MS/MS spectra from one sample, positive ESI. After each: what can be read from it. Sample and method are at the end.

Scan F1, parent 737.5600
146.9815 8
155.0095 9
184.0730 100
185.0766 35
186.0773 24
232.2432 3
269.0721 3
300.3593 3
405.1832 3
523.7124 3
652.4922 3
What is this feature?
Probably SM 37:5;O2, C42H77N2O6P, as [M+H]+. Estimated probability 0.76. tR 3274 s.
Fragment ions: 155.0095: C3H8O5P+ | 184.0730: C5H15NO4P+

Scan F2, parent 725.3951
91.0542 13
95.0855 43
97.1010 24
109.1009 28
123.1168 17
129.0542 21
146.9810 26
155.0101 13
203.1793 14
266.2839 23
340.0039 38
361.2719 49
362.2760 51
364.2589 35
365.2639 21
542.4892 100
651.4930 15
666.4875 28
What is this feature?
By mass alone: 129.0542 C6H9O3+, 123.1168 C9H15+, 109.1009 C8H13+, 97.1010 C7H13+, 95.0855 C7H11+, 91.0542 C7H7+. tR 3495 s.

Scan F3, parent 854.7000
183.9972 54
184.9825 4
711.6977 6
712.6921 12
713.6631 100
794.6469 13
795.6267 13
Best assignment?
Tentative composition C50H97NO7P+. A better scan would help confirm this. tR 3492 s.

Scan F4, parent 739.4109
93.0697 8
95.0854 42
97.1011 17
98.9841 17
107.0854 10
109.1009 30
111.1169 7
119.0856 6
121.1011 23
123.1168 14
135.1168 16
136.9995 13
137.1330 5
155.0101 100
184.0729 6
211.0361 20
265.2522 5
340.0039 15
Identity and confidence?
By mass alone: 135.1168 C10H15+, 123.1168 C9H15+, 121.1011 C9H13+, 119.0856 C9H11+, 111.1169 C8H15+, 109.1009 C8H13+, 107.0854 C8H11+, 97.1011 C7H13+, 95.0854 C7H11+, 93.0697 C7H9+. tR 3366 s.

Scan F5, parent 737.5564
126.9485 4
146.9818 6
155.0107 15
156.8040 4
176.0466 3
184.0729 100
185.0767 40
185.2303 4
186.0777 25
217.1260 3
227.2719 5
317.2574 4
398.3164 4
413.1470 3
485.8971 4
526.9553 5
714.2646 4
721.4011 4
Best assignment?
Probably SM 37:5;O2, C42H77N2O6P, as [M+H]+. Estimated probability 0.75. tR 3438 s.
Fragment ions: 155.0107: C3H8O5P+ | 184.0729: C5H15NO4P+ | 317.2574: C20H33N2O+

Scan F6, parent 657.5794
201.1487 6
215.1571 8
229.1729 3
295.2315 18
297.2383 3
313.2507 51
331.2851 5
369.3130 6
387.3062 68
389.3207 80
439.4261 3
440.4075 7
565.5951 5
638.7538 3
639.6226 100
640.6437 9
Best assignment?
The ion is C43H77O4+. A better scan would help confirm this. Some main peaks are unassigned, so the spectrum may be mixed. tR 3436 s.

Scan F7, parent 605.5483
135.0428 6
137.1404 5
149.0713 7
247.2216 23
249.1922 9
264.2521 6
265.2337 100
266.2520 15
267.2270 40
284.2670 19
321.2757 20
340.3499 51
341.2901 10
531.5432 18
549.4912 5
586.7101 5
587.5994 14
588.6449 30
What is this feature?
The ion is C39H73O4+. A better scan would help confirm this. Some main peaks are unassigned, so the spectrum may be mixed. tR 3550 s.

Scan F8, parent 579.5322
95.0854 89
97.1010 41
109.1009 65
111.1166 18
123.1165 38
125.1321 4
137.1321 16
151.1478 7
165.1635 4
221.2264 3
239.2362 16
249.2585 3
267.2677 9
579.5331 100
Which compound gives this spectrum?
Tentative composition C37H71O4+. tR 3424 s.
Fragment ions: 95.0854: C7H11+ | 97.1010: C7H13+ | 109.1009: C8H13+ | 111.1166: C8H15+ | 123.1165: C9H15+ | 125.1321: C9H17+ | 137.1321: C10H17+ | 151.1478: C11H19+ | 165.1635: C12H21+ | 239.2362: C16H31O+ | 267.2677: C18H35O+ | 579.5331: C37H71O4+ precursor

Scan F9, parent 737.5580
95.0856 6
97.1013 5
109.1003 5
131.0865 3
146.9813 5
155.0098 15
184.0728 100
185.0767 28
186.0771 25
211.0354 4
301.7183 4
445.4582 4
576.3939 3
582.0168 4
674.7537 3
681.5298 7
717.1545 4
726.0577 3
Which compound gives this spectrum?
Probably SM 37:5;O2, C42H77N2O6P, as [M+H]+. Estimated probability 0.76. tR 3522 s.
Fragment ions: 95.0856: C7H11+ | 97.1013: C7H13+ | 109.1003: C8H13+ | 155.0098: C3H8O5P+ | 184.0728: C5H15NO4P+ | 681.5298: C39H74N2O5P+ (C3H4O lost)

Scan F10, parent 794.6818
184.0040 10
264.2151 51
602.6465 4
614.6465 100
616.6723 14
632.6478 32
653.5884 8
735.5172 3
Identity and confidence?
The ion is C48H92NO7+. A better scan would help confirm this. tR 3473 s.

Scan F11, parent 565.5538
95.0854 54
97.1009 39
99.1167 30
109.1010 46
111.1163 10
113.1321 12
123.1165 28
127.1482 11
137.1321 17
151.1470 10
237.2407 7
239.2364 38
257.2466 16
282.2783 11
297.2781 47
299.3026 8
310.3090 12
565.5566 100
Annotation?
Tentative composition C37H73O3+. This ion alone may not settle the call. Estimated probability 0.58. tR 3600 s.
Fragment ions: 95.0854: C7H11+ | 97.1009: C7H13+ | 99.1167: C7H15+ | 109.1010: C8H13+ | 111.1163: C8H15+ | 113.1321: C8H17+ | 123.1165: C9H15+ | 127.1482: C9H19+ | 137.1321: C10H17+ | 151.1470: C11H19+ | 239.2364: C16H31O+ | 257.2466: C16H33O2+ | 297.2781: C19H37O2+ | 565.5566: C37H73O3+ precursor

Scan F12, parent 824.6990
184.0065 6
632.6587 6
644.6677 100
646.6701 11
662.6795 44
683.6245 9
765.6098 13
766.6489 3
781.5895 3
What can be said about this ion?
Probably HexCer 43:2;O2, C49H93NO8, as [M+H]+. A better scan would help confirm this. Estimated probability 0.79. tR 3528 s.
Fragment ions: 644.6677: C44H86NO+ | 662.6795: C44H88NO2+

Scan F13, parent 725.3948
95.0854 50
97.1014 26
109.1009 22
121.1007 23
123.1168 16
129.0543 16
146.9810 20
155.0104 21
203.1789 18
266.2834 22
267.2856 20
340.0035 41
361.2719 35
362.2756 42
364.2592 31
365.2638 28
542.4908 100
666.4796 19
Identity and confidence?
By mass alone: 129.0543 C6H9O3+, 123.1168 C9H15+, 121.1007 C9H13+, 109.1009 C8H13+, 97.1014 C7H13+, 95.0854 C7H11+. tR 3563 s.

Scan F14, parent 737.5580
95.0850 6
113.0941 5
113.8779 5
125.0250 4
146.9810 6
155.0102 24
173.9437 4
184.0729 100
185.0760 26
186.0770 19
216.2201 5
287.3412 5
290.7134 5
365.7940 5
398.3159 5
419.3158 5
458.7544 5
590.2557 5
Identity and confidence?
Probably SM 37:5;O2, C42H77N2O6P, as [M+H]+. Estimated probability 0.75. tR 3580 s.
Fragment ions: 95.0850: C7H11+ | 155.0102: C3H8O5P+ | 184.0729: C5H15NO4P+

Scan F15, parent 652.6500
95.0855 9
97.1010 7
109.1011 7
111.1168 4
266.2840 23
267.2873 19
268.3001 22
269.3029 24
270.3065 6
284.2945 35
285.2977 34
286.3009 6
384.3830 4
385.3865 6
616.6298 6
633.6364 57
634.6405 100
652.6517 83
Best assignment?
Mass differences fit H2O to 634.6405. By mass alone: 109.1011 C8H13+, 97.1010 C7H13+, 95.0855 C7H11+. tR 3520 s.

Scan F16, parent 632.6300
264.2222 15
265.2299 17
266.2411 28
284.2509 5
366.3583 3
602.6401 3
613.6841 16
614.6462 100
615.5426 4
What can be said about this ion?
Tentative composition C42H82NO2+. A better scan would help confirm this. Some main peaks are unassigned, so the spectrum may be mixed. tR 3441 s.

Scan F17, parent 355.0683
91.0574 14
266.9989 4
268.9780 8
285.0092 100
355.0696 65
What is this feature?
Reads as siloxane background ion. Estimated probability 0.95. tR 3498 s.

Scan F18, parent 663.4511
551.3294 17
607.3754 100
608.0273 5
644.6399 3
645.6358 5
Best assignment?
The ion is C42H64O4P+. A better scan would help confirm this. Some main peaks are unassigned, so the spectrum may be mixed. tR 3513 s.

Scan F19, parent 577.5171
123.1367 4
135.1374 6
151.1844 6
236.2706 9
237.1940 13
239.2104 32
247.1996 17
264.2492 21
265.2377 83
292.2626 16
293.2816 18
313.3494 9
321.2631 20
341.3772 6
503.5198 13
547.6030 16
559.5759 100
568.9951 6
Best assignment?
The ion is C37H69O4+. A better scan would help confirm this. Some main peaks are unassigned, so the spectrum may be mixed. tR 3301 s.

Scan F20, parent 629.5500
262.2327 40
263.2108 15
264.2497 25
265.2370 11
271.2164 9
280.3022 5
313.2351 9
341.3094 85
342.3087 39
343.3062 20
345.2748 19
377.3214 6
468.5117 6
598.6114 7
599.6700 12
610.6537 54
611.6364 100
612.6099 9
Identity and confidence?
Tentative composition C41H73O4+. A better scan would help confirm this. Some main peaks are unassigned, so the spectrum may be mixed. tR 3296 s.

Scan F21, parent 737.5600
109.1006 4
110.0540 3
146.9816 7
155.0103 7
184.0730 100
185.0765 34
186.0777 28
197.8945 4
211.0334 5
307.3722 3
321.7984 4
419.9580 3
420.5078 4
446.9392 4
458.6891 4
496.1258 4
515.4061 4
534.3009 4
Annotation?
Probably SM 37:5;O2, C42H77N2O6P, as [M+H]+. Estimated probability 0.75. tR 3363 s.
Fragment ions: 109.1006: C8H13+ | 155.0103: C3H8O5P+ | 184.0730: C5H15NO4P+

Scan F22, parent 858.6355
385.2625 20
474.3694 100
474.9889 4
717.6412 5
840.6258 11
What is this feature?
The ion is C51H89NO7P+. Likely class: Glycerophospholipids. A better scan would help confirm this. Estimated probability 0.96. tR 3344 s.
Fragment ions: 474.3694: C26H53NO4P+ | 840.6258: C51H87NO6P+ (H2O lost)

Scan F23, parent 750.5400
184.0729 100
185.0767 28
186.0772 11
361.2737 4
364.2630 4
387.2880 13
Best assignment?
Tentative composition C43H77NO7P+. Likely class: Glycerophospholipids. Estimated probability 0.82. tR 3375 s.
Fragment ions: 184.0729: C5H15NO4P+ | 387.2880: C25H39O3+

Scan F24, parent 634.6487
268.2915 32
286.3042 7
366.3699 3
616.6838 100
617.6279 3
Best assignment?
The ion is C42H84NO2+. A better scan would help confirm this. Some main peaks are unassigned, so the spectrum may be mixed. tR 3585 s.

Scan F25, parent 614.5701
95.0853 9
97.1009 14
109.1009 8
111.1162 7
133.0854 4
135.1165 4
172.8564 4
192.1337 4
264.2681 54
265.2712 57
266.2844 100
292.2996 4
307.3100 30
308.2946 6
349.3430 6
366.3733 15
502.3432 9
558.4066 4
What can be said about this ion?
Tentative composition C37H76NO5+. A better scan would help confirm this. Estimated probability 0.72. tR 3432 s.
Fragment ions: 95.0853: C7H11+ | 97.1009: C7H13+ | 109.1009: C8H13+ | 111.1162: C8H15+ | 264.2681: C18H34N+ | 266.2844: C18H36N+ | 308.2946: C20H38NO+ | 366.3733: C24H48NO+

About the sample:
Species: Homo sapiens
MS platform: LTQ Orbitrap Velos
Preparation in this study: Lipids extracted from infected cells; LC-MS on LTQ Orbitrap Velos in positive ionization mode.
Run details: method: lipidomics, positive ionization, LTQ Orbitrap Velos; dose: MOI 5; time: 48 h post-infection; material: cells; treatment: mock infection; strain: 2B4
Data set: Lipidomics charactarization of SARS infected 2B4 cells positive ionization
